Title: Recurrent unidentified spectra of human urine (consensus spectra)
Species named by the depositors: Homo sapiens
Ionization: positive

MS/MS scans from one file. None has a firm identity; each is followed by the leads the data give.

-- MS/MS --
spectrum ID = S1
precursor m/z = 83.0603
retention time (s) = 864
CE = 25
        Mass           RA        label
     83.0603          100 C4H7N2+ precursor
     56.0498           81 C3H6N+ (HCN lost)
     74.0965           12
     74.0601            3
     73.0648            2
Tentatively Fomepizole, Cc1cn[nH]c1 (C4H6N2, [M+H]+).
Ranked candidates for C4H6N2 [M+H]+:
Fomepizole, Cc1cn[nH]c1 60%
4-methylimidazole, Cc1cnc[nH]1 6%
something else 34%

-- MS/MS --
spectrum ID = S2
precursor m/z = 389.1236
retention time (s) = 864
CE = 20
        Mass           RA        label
    213.0911          100  C14H13O2+
    389.1231           17 C20H21O8+ precursor
C20H21O8+; most likely C20H20O8 as [M+H]+. No structure assigned.

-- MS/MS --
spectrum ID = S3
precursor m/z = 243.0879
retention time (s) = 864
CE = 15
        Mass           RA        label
    243.0880          100 C12H11N4O2+ precursor
    173.0711            1 C10H9N2O+ (C2H2N2O lost)
    201.0661            1 C11H9N2O2+ (CH2N2 lost)
    225.1274            1
    219.9783            1
C12H11N4O2+; most likely C12H10N4O2 as [M+H]+. No structure assigned.
Ranked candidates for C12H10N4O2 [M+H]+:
2-amino-8-methoxy-3H-pyrimido[4,5-b]quinolin-4-one, COc1ccc2cc3c(=O)[nH]c(N)nc3nc2c1 6%
2-methyl-3-(1,3,4-oxadiazol-2-ylmethyl)quinazolin-4-one, Cc1nc2ccccc2c(=O)n1Cc1nnco1 5%
something else 89%

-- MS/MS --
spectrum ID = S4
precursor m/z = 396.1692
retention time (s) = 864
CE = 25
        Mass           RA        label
    203.1103          100 C10H19O2S+
    125.0963           53    C8H13O+
    143.1069           28   C8H15O2+
    361.1320           21 C16H25O7S+ (H2O + NH3 lost)
    137.0599           20    C8H9O2+
    115.0579           19    C6H11S+
    218.0482           18 C8H12NO4S+
    301.1286           15 C14H21O7+ (C2H9NOS lost)
    265.1297           14
     97.1012           13     C7H13+
    316.1527           12 C15H24O7+•
    110.0714           12
    141.0184           11    C6H5O4+
    379.1428           10 C16H27O8S+ (NH3 lost)
    114.0663           10
    159.0290            9    C6H7O5+
    343.1211            9 C16H23O6S+ (2 H2O + NH3 lost)
     85.0285            8    C4H5O2+
    378.2144            8
    279.1454            7
    220.0972            7
    237.1348            7
Ion formula probably C16H30NO8S+.

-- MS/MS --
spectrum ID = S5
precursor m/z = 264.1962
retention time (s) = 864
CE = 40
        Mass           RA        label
     58.0653          100     C3H8N+
C16H26NO2+; most likely C16H25NO2 as [M+H]+. No structure assigned.
Ranked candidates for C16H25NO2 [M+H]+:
Tramadol, COc1cccc(C2(O)CCCCC2CN(C)C)c1 42%
Desvenlafaxine, CN(C)CC(c1ccc(O)cc1)C1(O)CCCCC1 15%
CC1CCCC(CN(C)C)C1(O)c1cccc(O)c1 5%
something else 38%

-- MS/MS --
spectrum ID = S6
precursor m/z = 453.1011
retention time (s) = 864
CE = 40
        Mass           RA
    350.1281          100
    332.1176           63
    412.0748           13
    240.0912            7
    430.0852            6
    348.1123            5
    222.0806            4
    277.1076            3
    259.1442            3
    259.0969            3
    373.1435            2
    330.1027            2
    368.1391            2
Unknown.

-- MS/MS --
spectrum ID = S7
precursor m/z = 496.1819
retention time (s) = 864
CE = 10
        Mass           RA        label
    496.1814          100 C23H30NO11+ precursor
    203.0703           15  C12H11O3+
    320.1494           15 C17H22NO5+
    379.1024            9  C18H19O9+
Ion formula probably C23H30NO11+.

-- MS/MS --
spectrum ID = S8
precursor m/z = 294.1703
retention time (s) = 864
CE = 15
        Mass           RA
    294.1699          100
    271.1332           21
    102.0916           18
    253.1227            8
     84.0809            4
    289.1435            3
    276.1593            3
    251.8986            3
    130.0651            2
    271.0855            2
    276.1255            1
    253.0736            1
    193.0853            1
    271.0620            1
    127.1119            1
The ion is C16H24NO4+.

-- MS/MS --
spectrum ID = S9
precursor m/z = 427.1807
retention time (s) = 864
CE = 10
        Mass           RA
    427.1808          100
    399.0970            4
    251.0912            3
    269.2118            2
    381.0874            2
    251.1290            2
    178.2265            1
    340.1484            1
Ion formula probably C17H31O12+. Possibly formed in the source.

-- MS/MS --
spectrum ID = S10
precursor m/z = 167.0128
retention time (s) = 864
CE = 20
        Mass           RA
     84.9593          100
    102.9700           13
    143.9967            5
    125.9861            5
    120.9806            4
Likely inorganic or metal-containing ion.

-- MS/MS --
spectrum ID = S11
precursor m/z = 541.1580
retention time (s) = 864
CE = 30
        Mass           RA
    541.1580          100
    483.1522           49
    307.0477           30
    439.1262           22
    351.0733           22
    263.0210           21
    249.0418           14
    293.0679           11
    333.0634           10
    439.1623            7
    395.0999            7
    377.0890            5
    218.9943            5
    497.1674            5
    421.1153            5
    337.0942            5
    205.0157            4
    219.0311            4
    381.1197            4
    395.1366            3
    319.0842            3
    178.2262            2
Mass differences fit C6H10O4 to 395.0999. Tentative formulas, best first: C26H29N4O5S2+ (score 0.12, explains 100%).

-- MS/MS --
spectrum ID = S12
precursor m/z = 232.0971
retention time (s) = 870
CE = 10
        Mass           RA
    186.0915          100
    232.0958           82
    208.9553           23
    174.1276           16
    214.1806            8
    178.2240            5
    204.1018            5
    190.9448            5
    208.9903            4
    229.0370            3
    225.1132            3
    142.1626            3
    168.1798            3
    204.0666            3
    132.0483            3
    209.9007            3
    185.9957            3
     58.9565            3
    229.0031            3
Mass differences fit CH2O2 to 186.0915. Tentative formulas, best first: C13H14NO3+ (score 0.45, explains 24%).

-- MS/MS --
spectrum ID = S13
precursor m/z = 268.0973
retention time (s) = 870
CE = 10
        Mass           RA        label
    268.0972          100 C16H14NO3+ precursor
    130.0655           53     C9H8N+
    208.0758            9 C14H10NO+ (C2H4O2 lost)
    244.8858            7
    200.0709            5 C12H10NO2+ (C4H4O lost)
    222.0913            4 C15H12NO+ (CH2O2 lost)
    245.0117            3
    245.0474            3
    227.0372            2
    251.7320            2
    227.0696            2
    226.0871            2
    231.0771            2
    263.0234            2
    108.0377            2
    124.9674            2
     53.0555            1
     95.1006            1
C16H14NO3+; most likely C16H13NO3 as [M+H]+. No structure assigned.

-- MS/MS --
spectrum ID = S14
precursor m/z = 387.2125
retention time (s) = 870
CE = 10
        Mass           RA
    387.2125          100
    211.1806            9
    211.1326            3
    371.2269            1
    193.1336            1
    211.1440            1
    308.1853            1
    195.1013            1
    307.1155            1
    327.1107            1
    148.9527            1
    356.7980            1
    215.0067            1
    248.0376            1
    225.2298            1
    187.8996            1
Mass differences fit C6H8O6 to 211.1806. Tentative formulas, best first: C18H31N2O7+ (score 0.36, explains 57%).

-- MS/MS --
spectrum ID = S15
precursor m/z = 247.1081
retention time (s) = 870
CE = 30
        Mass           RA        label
     91.0544          100 C7H7+ benzyl/tropylium
    130.0652           89     C9H8N+
    137.0599           80    C8H9O2+
     84.0446           43    C4H6NO+
    129.0659           36 C5H9N2O2+ from *NC1CCC(=O)NC1=O
    123.0443           34    C7H7O2+
    136.0756           21 C8H10NO+ from *NC(=O)Cc1ccccc1
    145.1011           16    C11H13+
    201.0907           14
    196.0287           13
    201.1272           10
    219.0177           10
     56.9648           10
    173.0958           10 C12H13O+ (CH2N2O2 lost)
    201.0544           10 C12H9O3+ (CH6N2 lost)
    229.0856            9
     90.0549            9   C3H8NO2+
    131.0855            9    C10H11+
    203.0703            9 C12H11O3+ (CH4N2 lost)
    109.0648            9     C7H9O+
    247.1103            8 C13H15N2O3+ precursor
    177.0903            8 C11H13O2+ (C2H2N2O lost)
[M+H]+ of C13H14N2O3, probably Antineoplaston A10, O=C1CCC(NC(=O)Cc2ccccc2)C(=O)N1.
Ranked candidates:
Antineoplaston A10, O=C1CCC(NC(=O)Cc2ccccc2)C(=O)N1 as [M+H]+ 77%
O=C1CCC(C(=O)NCCc2ccc(O)c(O)c2)N1 as [M+H-H2O]+ (in silico) 3%
something else 20%
